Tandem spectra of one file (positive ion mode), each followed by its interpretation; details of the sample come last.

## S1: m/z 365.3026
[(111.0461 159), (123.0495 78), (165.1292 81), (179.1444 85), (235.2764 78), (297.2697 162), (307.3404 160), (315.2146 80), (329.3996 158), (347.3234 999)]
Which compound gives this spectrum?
Tentative composition C21H42NaO3+. This ion alone may not settle the call. Some main peaks are unassigned, so the spectrum may be mixed. Eluted at 1735 s.

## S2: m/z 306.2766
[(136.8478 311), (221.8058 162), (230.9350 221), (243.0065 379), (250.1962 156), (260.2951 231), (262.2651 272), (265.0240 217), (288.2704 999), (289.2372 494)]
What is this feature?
Tentative composition C18H37NNaO+. This ion alone may not settle the call. Some main peaks are unassigned, so the spectrum may be mixed. Eluted at 1739 s.

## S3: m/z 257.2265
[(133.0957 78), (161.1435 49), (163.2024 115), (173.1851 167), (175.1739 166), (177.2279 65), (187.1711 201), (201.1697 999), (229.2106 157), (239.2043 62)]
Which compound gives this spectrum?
The ion is C19H29+. This ion alone may not settle the call. Some main peaks are unassigned, so the spectrum may be mixed. Eluted at 1744 s.

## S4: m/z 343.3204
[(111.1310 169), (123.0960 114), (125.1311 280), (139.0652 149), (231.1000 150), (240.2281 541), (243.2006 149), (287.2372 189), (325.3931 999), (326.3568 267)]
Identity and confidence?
Tentative composition C21H43O3+. Some main peaks are unassigned, so the spectrum may be mixed. Eluted at 1746 s.

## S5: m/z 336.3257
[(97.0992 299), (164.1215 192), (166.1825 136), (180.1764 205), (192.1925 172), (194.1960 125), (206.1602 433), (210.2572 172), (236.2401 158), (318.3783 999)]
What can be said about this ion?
The ion is C22H42NO+. A better scan would help confirm this. Some main peaks are unassigned, so the spectrum may be mixed. Eluted at 1750 s.

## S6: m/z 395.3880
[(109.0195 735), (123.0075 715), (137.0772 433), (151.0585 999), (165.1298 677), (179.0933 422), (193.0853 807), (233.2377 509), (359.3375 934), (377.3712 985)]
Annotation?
The ion is C26H51O2+. A better scan would help confirm this. Some main peaks are unassigned, so the spectrum may be mixed. Eluted at 1755 s.

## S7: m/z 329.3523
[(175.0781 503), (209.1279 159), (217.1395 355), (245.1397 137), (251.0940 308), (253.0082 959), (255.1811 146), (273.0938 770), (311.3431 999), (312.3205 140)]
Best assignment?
Tentative composition C20H45N2O+. Some main peaks are unassigned, so the spectrum may be mixed. Eluted at 1756 s.

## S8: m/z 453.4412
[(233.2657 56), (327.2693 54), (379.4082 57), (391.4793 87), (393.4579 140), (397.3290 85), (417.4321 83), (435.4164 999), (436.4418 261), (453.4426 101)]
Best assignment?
The ion is C28H57N2O2+. A better scan would help confirm this. Some main peaks are unassigned, so the spectrum may be mixed. Eluted at 1766 s.

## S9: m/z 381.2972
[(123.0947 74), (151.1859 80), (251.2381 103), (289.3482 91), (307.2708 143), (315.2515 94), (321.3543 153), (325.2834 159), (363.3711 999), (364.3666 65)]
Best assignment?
Tentative composition C21H42NaO4+. A better scan would help confirm this. Some main peaks are unassigned, so the spectrum may be mixed. Eluted at 1779 s.

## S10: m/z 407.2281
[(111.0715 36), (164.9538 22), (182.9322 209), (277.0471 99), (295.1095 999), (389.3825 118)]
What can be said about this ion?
The ion is C20H39O4S2+. A better scan would help confirm this. Some main peaks are unassigned, so the spectrum may be mixed. Eluted at 1782 s.

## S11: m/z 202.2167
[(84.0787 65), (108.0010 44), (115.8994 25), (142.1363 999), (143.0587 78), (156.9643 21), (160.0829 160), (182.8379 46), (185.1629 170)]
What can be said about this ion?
Tentative composition C12H28NO+. Eluted at 1793 s.

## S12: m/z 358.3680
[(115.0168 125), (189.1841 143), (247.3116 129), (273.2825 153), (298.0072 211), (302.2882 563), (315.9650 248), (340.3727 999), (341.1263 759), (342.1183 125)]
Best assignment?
Tentative composition C22H48NO2+. Eluted at 1795 s.

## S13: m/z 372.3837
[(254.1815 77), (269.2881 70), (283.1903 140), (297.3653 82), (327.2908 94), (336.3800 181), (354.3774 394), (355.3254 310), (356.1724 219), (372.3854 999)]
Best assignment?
The ion is C23H50NO2+. A better scan would help confirm this. Eluted at 1801 s.

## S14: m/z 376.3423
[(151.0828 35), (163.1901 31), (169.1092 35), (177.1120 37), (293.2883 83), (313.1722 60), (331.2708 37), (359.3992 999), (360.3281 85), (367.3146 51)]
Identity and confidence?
Tentative composition C21H46NO4+. A better scan would help confirm this. Some main peaks are unassigned, so the spectrum may be mixed. Eluted at 1816 s.

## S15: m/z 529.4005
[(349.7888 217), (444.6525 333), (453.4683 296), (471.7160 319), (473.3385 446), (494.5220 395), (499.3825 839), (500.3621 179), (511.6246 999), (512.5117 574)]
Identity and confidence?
Tentative composition C32H53N2O4+. A better scan would help confirm this. Some main peaks are unassigned, so the spectrum may be mixed. Eluted at 1821 s.

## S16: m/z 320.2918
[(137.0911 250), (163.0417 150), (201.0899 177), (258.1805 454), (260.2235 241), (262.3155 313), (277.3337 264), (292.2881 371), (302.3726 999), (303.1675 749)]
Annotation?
Tentative composition C19H39NNaO+. This ion alone may not settle the call. Some main peaks are unassigned, so the spectrum may be mixed. Eluted at 1824 s.

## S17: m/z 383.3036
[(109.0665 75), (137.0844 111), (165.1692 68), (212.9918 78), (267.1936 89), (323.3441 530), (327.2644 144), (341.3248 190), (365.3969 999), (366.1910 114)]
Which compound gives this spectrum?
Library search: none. Formula: undetermined. Eluted at 1829 s.

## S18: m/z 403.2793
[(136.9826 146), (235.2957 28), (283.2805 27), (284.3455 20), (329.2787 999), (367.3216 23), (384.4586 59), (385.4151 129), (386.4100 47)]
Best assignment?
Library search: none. Candidate ion formulas, none certain: C20H39N2O6+ (score 0.14, explains 40%). Precursor loses C2H2O3 to 329.2787. Eluted at 1844 s.

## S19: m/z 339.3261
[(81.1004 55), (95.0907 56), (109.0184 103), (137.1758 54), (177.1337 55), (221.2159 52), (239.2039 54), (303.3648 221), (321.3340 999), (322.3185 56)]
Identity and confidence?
The ion is C22H43O2+. A better scan would help confirm this. Some main peaks are unassigned, so the spectrum may be mixed. Eluted at 1848 s.

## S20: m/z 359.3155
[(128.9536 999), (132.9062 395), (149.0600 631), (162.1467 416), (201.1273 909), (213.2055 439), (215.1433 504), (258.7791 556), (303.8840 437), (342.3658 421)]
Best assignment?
Tentative composition C21H43O4+. A better scan would help confirm this. Eluted at 1849 s.

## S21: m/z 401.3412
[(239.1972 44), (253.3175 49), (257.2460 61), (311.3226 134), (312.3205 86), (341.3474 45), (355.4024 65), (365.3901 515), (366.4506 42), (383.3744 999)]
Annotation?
Tentative composition C27H45O2+. Some main peaks are unassigned, so the spectrum may be mixed. Eluted at 1851 s.

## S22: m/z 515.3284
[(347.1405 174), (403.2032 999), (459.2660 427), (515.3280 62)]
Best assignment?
C31H48O4P+; most likely C31H47O4P as [M+H]+. No structure assigned. Confidence 0.85. Eluted at 1858 s.
Fragment ions: m/z 347.1405 C19H24O4P+ | m/z 403.2032 C23H32O4P+ | m/z 459.2660 C27H40O4P+ loss of C4H8 | m/z 515.3280 C31H48O4P+ (precursor)

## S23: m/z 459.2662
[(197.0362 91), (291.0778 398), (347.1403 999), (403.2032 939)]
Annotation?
Tentative composition C27H40O4P+. Confidence 0.54. Eluted at 1863 s.
Fragment ions: m/z 197.0362 C9H10O3P+ | m/z 291.0778 C15H16O4P+ | m/z 347.1403 C19H24O4P+ | m/z 403.2032 C23H32O4P+ loss of C4H8

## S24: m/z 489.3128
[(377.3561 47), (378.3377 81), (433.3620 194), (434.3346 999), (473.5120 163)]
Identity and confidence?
The ion is C29H46O4P+. A better scan would help confirm this. Some main peaks are unassigned, so the spectrum may be mixed. Eluted at 1866 s.

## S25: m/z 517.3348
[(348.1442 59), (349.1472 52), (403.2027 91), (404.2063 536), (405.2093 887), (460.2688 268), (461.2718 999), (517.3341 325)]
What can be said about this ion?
Tentative composition C31H48O4P+. What was isolated is the M+2 isotope of that ion. Eluted at 1879 s.

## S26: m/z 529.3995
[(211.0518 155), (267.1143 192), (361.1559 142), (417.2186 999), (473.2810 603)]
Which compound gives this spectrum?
Tentative composition C32H53N2O4+. This ion alone may not settle the call. Some main peaks are unassigned, so the spectrum may be mixed. Eluted at 1881 s.

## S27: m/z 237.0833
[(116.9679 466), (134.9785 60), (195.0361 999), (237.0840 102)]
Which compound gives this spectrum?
Likely calcium adduct ion: CaC8H21O3S+. Confidence 0.93. Eluted at 1892 s.

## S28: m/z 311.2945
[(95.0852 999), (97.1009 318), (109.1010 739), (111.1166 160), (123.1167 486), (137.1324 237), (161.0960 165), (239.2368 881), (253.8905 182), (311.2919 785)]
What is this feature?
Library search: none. Candidate ion formulas, none certain: C20H39O2+ (score 0.89, explains 87%). If right, neutral C20H38O2, [M+H]+. Assuming C20H39O2+: main product ions: 239.2368 C16H31O+, 137.1324 C10H17+, 123.1167 C9H15+, 111.1166 C8H15+, 109.1010 C8H13+, 97.1009 C7H13+, 95.0852 C7H11+. Eluted at 1904 s.

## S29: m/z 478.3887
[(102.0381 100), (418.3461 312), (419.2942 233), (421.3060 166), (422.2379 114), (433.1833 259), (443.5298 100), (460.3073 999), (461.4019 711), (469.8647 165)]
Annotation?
Tentative composition C29H52NO4+. Some main peaks are unassigned, so the spectrum may be mixed. Eluted at 1913 s.

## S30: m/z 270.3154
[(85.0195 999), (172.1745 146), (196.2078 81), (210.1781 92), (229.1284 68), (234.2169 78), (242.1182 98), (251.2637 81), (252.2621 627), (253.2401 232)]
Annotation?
Tentative composition C18H40N+. Some main peaks are unassigned, so the spectrum may be mixed. Eluted at 1916 s.

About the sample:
Organism or sample type: Homo sapiens
Instrument: LTQ Orbitrap Velos
Time: 36 h
Method: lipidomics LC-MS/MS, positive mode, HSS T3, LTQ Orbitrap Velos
Material: primary lung fibroblasts
Treatment: mock infection (no virus)
Data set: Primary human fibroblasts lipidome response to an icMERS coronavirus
